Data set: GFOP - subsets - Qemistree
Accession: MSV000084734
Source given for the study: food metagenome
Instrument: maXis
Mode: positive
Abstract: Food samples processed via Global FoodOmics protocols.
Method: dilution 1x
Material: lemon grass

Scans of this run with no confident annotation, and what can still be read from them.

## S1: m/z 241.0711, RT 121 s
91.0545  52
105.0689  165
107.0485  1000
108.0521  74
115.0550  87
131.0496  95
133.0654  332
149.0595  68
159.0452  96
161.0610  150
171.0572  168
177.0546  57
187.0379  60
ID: [M+H]+ of C11H12O6; best candidate, uncertain: Eucomic acid, O=C(O)CC(O)(Cc1ccc(O)cc1)C(=O)O. Confidence 0.61.
Fragment ions: 177.0546 = C10H9O3+ (loss of CH2O2 + H2O) | 149.0595 = C9H9O2+ (loss of C2H4O4) | 133.0654 = C9H9O+ (loss of C2H4O5) | 131.0496 = C9H7O+ (loss of C2H6O5) | 115.0550 = C9H7+ (loss of C2H6O6) | 107.0485 = C7H7O+ (loss of C4H6O5) | 105.0689 = C8H9+ (loss of C3H4O6) | 91.0545 = C7H7+ (loss of C4H6O6)
Candidates for C11H12O6 [M+H]+, with the chance of each: Eucomic acid, O=C(O)CC(O)(Cc1ccc(O)cc1)C(=O)O 61% | 2-hydroxy-2-[2-(4-hydroxyphenyl)ethyl]propanedioic acid, O=C(O)C(O)(CCc1ccc(O)cc1)C(=O)O 4% | O=C(O)C(Cc1ccc(O)c(CO)c1)C(=O)O 3% | not listed 32%

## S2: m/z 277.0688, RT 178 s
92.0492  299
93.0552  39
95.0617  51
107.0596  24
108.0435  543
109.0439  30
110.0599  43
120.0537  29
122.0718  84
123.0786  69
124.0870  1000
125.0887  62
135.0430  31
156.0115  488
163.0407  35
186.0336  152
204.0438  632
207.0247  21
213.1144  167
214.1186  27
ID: Small ions: 124.0870 C6H10N3+, 92.0492 C6H6N+.

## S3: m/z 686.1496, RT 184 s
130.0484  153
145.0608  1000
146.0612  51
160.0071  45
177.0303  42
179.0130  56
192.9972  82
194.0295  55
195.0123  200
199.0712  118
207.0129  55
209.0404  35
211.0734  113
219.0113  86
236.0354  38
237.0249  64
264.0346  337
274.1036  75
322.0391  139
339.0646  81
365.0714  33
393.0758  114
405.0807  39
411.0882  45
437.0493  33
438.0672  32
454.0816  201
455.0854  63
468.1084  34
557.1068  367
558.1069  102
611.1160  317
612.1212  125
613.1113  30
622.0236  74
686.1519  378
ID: Losses from the precursor: C2H5NO2 to 611.1160, C5H7NO3 to 557.1068. Small ions: 145.0608 C5H9N2O3+.

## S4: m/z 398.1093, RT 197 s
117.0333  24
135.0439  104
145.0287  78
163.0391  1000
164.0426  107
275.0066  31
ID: Best ion formula, uncertain: C17H20NO10+. Confidence 0.66.
Fragment ions: 163.0391 = C9H7O3+ | 145.0287 = C9H5O2+ | 135.0439 = C8H7O2+
Candidates for C17H16O10 [M+NH4]+, with the chance of each: CC(=O)Oc1ccc(C=CC(=O)OC(CC(=O)O)C(=O)O)cc1OC(C)=O 12% | not listed 88%

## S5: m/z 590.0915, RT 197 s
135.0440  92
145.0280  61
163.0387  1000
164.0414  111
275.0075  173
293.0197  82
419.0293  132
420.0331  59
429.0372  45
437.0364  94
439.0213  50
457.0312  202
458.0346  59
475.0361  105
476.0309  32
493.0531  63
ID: Unknown.

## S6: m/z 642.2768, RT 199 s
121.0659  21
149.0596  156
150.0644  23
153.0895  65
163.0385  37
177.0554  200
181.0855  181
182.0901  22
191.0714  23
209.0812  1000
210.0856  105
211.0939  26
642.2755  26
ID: Likely formula C30H40O14 ([M+NH4]+, ion C30H44NO14+). Confidence 0.89.
Fragment ions: 642.2755 = C30H44NO14+ (precursor) | 209.0812 = C11H13O4+ | 181.0855 = C10H13O3+ | 177.0554 = C10H9O3+ | 149.0596 = C9H9O2+

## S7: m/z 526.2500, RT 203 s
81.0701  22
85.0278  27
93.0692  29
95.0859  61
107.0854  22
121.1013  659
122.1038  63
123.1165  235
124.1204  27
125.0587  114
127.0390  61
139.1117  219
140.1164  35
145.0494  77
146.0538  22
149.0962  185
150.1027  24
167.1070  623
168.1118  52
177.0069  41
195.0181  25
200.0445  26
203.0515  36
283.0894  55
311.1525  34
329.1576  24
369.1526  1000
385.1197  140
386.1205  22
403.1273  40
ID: Likely formula C22H36O13 ([M+NH4]+, ion C22H40NO13+). Confidence 0.93.
Fragment ions: 167.1070 = C10H15O2+ | 149.0962 = C10H13O+ | 145.0494 = C6H9O4+ | 139.1117 = C9H15O+ | 127.0390 = C6H7O3+ | 123.1165 = C9H15+ | 121.1013 = C9H13+ | 95.0859 = C7H11+
Candidates for C22H36O13 [M+NH4]+, with the chance of each: CC(=CCOC1OC(CO)C(O)C(O)C1O)CCC=C(C)C(=O)OC1OC(CO)C(O)C(O)C1O 19% | 6-O-Oleuropeoylsucrose, CC(C)(O)C1CC=C(C(=O)OCC2OC(OC3(CO)OC(CO)C(O)C3O)C(O)C(O)C2O)CC1 3% | not listed 78%

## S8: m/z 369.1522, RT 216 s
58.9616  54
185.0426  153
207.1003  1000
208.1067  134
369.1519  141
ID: Ion formula C16H26NaO8+; adduct and structure open. This scan alone may not settle the call.

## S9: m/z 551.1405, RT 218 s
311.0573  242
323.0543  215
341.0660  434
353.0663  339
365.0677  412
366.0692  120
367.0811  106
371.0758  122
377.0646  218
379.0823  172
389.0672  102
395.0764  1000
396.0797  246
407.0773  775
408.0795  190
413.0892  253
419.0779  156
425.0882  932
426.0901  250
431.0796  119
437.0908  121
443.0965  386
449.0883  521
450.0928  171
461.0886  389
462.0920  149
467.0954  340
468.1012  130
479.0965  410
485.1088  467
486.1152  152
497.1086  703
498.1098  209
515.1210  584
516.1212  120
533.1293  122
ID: Likely formula C25H26O14 ([M+H]+, ion C25H27O14+). Confidence 0.97.
Fragment ions: 533.1293 = C25H25O13+ (loss of H2O) | 497.1086 = C25H21O11+ (loss of 3 H2O) | 486.1152 = C24H22O11+• | 485.1088 = C24H21O11+ (loss of CH6O3) | 479.0965 = C25H19O10+ (loss of H8O4) | 467.0954 = C24H19O10+ (loss of CH8O4) | 461.0886 = C25H17O9+ (loss of H10O5) | 449.0883 = C24H17O9+ (loss of CH10O5) | 443.0965 = C22H19O10+ (loss of C3H8O4) | 437.0908 = C16H21O14+ (loss of C9H6) | 425.0882 = C22H17O9+ (loss of C3H10O5) | 419.0779 = C23H15O8+ (loss of C2H12O6) | 407.0773 = C22H15O8+ (loss of C3H12O6) | 389.0672 = C22H13O7+ (loss of C3H14O7) | 371.0758 = C19H15O8+ (loss of C6H12O6) | 367.0811 = C20H15O7+ (loss of C5H12O7) | 353.0663 = C19H13O7+ (loss of C6H14O7) | 341.0660 = C18H13O7+ | 323.0543 = C18H11O6+
Candidates for C25H26O14 [M+H]+, with the chance of each: 6,8-Di-C-arabionopyranosylluteolin, O=c1cc(-c2ccc(O)c(O)c2)oc2c(C3OCC(O)C(O)C3O)c(O)c(C3OCC(O)C(O)C3O)c(O)c12 20% | not listed 80%

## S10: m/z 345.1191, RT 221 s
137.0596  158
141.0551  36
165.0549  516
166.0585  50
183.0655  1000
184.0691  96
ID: [M+H]+ of C15H20O9; a weak lead is Annphenone, COc1cc(OC2OC(CO)C(O)C(O)C2O)cc(O)c1C(C)=O or something close to it. Likely class: Organooxygen compounds. Confidence 0.52.
Fragment ions: 183.0655 = C9H11O4+ (loss of C6H10O5) | 165.0549 = C9H9O3+ (loss of C6H12O6) | 137.0596 = C8H9O2+
Candidates for C15H20O9 [M+H]+, with the chance of each: Annphenone, COc1cc(OC2OC(CO)C(O)C(O)C2O)cc(O)c1C(C)=O 16% | pleoside, COc1cc(O)c(C(C)=O)c(OC2OC(CO)C(O)C(O)C2O)c1 10% | not listed 74%

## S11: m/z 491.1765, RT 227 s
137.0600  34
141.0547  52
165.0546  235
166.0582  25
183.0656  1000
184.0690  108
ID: [M+H]+ of C21H30O13; a weak lead is COc1cc(OC2OC(COC3OC(C)C(O)C(O)C3O)C(O)C(O)C2O)cc(O)c1C(C)=O or something close to it. Likely class: Organooxygen compounds. Confidence 0.50.
Fragment ions: 183.0656 = C9H11O4+ | 165.0546 = C9H9O3+ | 141.0547 = C7H9O3+
Candidates for C21H30O13 [M+H]+, with the chance of each: COc1cc(O)c(C(C)=O)c(OC2OC(COC3OC(C)C(O)C(O)C3O)C(O)C(O)C2O)c1 6% | COc1cc(OC2OC(COC3OC(C)C(O)C(O)C3O)C(O)C(O)C2O)cc(O)c1C(C)=O 5% | not listed 89%

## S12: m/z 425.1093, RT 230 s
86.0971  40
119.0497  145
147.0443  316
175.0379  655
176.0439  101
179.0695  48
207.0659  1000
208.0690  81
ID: Best ion formula, uncertain: C19H21O11+. Confidence 0.78.
Fragment ions: 207.0659 = C11H11O4+ | 179.0695 = C10H11O3+ | 147.0443 = C9H7O2+ | 119.0497 = C8H7O+

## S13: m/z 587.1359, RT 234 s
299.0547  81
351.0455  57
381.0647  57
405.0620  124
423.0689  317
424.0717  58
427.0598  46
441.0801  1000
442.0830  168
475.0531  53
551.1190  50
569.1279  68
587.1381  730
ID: [M+Na]+ of C26H28O14; a weak lead is 6-C-[2-O-rhamnopyranosyl-(1''->2')]-xylopyranosylluteolin, CC1OC(OC2C(c3c(O)cc4oc(-c5ccc(O)c(O)c5)cc(=O)c4c3O)OCC(O)C2O)C(O)C(O)C1O or something close to it. Confidence 0.52.
Fragment ions: 587.1381 = C26H28NaO14+ (precursor) | 569.1279 = C26H26NaO13+ (loss of H2O) | 441.0801 = C20H18NaO10+ (loss of C6H10O4) | 423.0689 = C20H16NaO9+ (loss of C6H12O5) | 405.0620 = C13H18NaO13+ (loss of C13H10O) | 299.0547 = C16H11O6+

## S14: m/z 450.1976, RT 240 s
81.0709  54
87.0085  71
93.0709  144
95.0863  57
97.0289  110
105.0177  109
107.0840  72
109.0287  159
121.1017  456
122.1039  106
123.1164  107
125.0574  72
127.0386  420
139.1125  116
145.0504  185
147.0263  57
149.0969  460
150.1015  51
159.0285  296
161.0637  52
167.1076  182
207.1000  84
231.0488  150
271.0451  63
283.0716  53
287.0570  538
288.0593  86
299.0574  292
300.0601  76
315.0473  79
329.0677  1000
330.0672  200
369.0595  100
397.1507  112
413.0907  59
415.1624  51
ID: Likely formula C19H28O11 ([M+NH4]+, ion C19H32NO11+). Confidence 0.77.
Fragment ions: 397.1507 = C19H25O9+ (loss of 2 H2O + NH3) | 231.0488 = C9H11O7+ | 167.1076 = C10H15O2+ | 159.0285 = C6H7O5+ | 149.0969 = C10H13O+ | 145.0504 = C6H9O4+ | 139.1125 = C9H15O+ | 127.0386 = C6H7O3+ | 123.1164 = C9H15+ | 121.1017 = C9H13+ | 109.0287 = C6H5O2+ | 105.0177 = C3H5O4+ | 97.0289 = C5H5O2+ | 95.0863 = C7H11+ | 87.0085 = C3H3O3+

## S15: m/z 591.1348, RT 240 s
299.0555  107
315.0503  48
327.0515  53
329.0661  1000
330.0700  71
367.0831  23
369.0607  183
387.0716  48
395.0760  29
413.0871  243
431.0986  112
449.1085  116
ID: Best ion formula, uncertain: C27H27O15+. Confidence 0.76.
Fragment ions: 449.1085 = C21H21O11+ (loss of C6H6O4) | 431.0986 = C21H19O10+ (loss of C6H8O5) | 413.0871 = C21H17O9+ (loss of C6H10O6) | 387.0716 = C19H15O9+ | 369.0607 = C19H13O8+ | 329.0661 = C17H13O7+ | 327.0515 = C17H11O7+ | 315.0503 = C16H11O7+ | 299.0555 = C16H11O6+

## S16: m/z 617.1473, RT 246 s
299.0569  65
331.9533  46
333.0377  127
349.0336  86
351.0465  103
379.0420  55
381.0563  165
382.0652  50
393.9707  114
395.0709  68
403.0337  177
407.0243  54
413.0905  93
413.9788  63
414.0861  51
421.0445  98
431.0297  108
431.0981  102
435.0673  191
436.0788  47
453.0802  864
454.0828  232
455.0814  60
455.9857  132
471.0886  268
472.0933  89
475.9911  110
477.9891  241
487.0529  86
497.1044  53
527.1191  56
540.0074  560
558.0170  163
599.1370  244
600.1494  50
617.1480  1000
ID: [M+Na]+ of C27H30O15; a weak lead is Orientin 2''-O-rhamnoside, CC1OC(OC2C(c3c(O)cc(O)c4c(=O)cc(-c5ccc(O)c(O)c5)oc34)OC(CO)C(O)C2O)C(O)C(O)C1O or something close to it. Confidence 0.51.
Fragment ions: 617.1480 = C27H30NaO15+ (precursor) | 599.1370 = C27H28NaO14+ (loss of H2O) | 527.1191 = C26H23O12+ (loss of CH7NaO3) | 497.1044 = C23H22NaO11+ (loss of C4H8O4) | 471.0886 = C21H20NaO11+ (loss of C6H10O4) | 453.0802 = C21H18NaO10+ (loss of C6H12O5) | 435.0673 = C21H16NaO9+ (loss of C6H14O6) | 431.0981 = C21H19O10+ (loss of C6H11NaO5) | 407.0243 = C17H11O12+ | 381.0563 = C18H14NaO8+ | 379.0420 = C18H12NaO8+ | 351.0465 = C17H12NaO7+ | 349.0336 = C17H10NaO7+ | 299.0569 = C7H16NaO11+
